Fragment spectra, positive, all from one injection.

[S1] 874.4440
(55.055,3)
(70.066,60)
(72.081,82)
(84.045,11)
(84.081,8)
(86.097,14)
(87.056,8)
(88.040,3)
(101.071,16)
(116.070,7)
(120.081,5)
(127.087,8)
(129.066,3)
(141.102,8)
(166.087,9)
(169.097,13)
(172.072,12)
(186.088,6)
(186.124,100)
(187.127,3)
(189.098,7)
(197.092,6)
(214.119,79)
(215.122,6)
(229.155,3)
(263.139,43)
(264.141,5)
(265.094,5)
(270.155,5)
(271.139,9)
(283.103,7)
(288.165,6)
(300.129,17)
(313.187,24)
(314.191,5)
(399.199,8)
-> Best ion formula, uncertain: C39H60N11O12+. Retention 146 s.
Fragment ions: 263.139 = C14H19N2O3+; 214.119 = C9H16N3O3+; 197.092 = C9H13N2O3+; 189.098 = C6H13N4O3+; 186.124 = C8H16N3O2+; 186.088 = C7H12N3O3+; 172.072 = C6H10N3O3+; 169.097 = C8H13N2O2+; 166.087 = C9H12NO2+; 141.102 = C7H13N2O+; 127.087 = C6H11N2O+; 120.081 = C8H10N+; 116.070 = C5H10NO2+; 101.071 = C4H9N2O+; 87.056 = C3H7N2O+; 86.097 = C5H12N+; 84.081 = C5H10N+; 84.045 = C4H6NO+; 72.081 = C4H10N+; 70.066 = C4H8N+

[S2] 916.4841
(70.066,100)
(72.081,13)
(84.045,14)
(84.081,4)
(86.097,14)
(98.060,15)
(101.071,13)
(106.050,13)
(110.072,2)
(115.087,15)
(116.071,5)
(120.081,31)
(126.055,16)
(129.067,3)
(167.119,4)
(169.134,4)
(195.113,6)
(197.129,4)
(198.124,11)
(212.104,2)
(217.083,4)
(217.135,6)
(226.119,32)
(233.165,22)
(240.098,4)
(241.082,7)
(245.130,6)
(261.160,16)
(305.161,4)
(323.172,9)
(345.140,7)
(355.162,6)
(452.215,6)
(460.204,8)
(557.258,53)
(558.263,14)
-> Best ion formula, uncertain: C42H66N11O12+. This ion alone may not settle the call. Retention 145 s.
Fragment ions: 261.160 = C15H21N2O2+; 245.130 = C14H17N2O2+; 240.098 = C10H14N3O4+; 233.165 = C14H21N2O+; 226.119 = C10H16N3O3+; 217.135 = C13H17N2O+; 198.124 = C9H16N3O2+; 197.129 = C10H17N2O2+; 195.113 = C10H15N2O2+; 167.119 = C9H15N2O+; 126.055 = C6H8NO2+; 120.081 = C8H10N+; 116.071 = C5H10NO2+; 115.087 = C5H11N2O+; 106.050 = C3H8NO3+; 101.071 = C4H9N2O+; 98.060 = C5H8NO+; 86.097 = C5H12N+; 84.081 = C5H10N+; 84.045 = C4H6NO+; 72.081 = C4H10N+; 70.066 = C4H8N+

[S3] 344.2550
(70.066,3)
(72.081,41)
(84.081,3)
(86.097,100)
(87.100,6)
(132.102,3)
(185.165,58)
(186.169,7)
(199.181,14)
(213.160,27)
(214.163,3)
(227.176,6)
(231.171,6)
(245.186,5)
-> [M+H]+ of C17H33N3O4; a weak lead is Val-Leu-Ile, CCC(C)C(NC(=O)C(CC(C)C)NC(=O)C(N)C(C)C)C(=O)O or something close to it. Likely class: Polypeptides. Retention 145 s.
Structure candidates for C17H33N3O4 [M+H]+, most likely first: Val-Ile-Ile, CCC(C)C(NC(=O)C(NC(=O)C(N)C(C)C)C(C)CC)C(=O)O: 0.06; Val-Ile-Leu, CCC(C)C(NC(=O)C(N)C(C)C)C(=O)NC(CC(C)C)C(=O)O: 0.04; Val-Leu-Ile, CCC(C)C(NC(=O)C(CC(C)C)NC(=O)C(N)C(C)C)C(=O)O: 0.03; not listed: 0.87
Fragment ions: 245.186 = C12H25N2O3+; 231.171 = C11H23N2O3+; 227.176 = C12H23N2O2+; 213.160 = C11H21N2O2+; 199.181 = C11H23N2O+; 185.165 = C10H21N2O+; 86.097 = C5H12N+; 72.081 = C4H10N+

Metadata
Source: Mus musculus
Instrument: QExactive
Material: feces
Strain: DBA/2J
Time: 2 weeks
Data set: Mouse Paroxetine administration
Repository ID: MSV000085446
